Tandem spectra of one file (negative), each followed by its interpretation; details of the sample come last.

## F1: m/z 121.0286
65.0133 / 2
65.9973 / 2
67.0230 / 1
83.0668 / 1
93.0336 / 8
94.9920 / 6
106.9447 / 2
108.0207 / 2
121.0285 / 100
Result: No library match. No confident formula. Losses from the precursor: CO to 93.0336. Low-mass fragments fit 108.0207 C4H2N3O-. RT 10.1 min. CE 35.

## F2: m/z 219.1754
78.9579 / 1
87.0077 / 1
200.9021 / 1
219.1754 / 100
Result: Best ion formula, uncertain: C15H23O-. RT 10.2 min. CE 35.

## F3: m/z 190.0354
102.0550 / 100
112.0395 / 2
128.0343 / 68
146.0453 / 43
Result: Best ion formula, uncertain: C6H8NO6-. This spectrum alone may not be enough to confirm it. RT 10.3 min. CE 35.

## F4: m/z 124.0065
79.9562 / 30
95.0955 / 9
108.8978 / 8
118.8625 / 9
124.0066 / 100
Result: Likely inorganic or metal-containing ion. Estimated probability 0.65. RT 10.3 min. CE 35.

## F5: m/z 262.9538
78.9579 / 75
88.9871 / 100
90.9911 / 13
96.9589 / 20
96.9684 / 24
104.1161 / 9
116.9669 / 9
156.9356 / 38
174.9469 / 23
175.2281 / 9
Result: Likely inorganic or metal-containing ion. Estimated probability 0.80. RT 10.3 min. CE 40.

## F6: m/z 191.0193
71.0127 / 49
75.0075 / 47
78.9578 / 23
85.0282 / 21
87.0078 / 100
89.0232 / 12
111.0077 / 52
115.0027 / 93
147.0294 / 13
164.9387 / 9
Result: Composition C6H7O7-; not identified further. A better scan would help confirm this. RT 10.4 min. CE 35.

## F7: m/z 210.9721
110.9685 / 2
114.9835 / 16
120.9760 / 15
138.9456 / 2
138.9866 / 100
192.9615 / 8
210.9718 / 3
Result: Likely inorganic or metal-containing ion. Estimated probability 0.80. RT 10.4 min. CE 35.

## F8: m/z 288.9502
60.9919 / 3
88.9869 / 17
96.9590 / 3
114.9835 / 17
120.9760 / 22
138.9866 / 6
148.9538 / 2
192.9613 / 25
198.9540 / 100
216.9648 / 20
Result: Likely inorganic or metal-containing ion. Estimated probability 0.80. RT 10.5 min. CE 35.

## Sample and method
Organism: Mus musculus
Instrument: Thermo Q Exactive Orbitrap
Health: diabetic pregnancy (hyperglycemic)
Material: fetal heart
Treatment: 13C-glucose infusion of dam for 3 hours
Genotype: Akita diabetic dam
Time: embryonic day 10
Data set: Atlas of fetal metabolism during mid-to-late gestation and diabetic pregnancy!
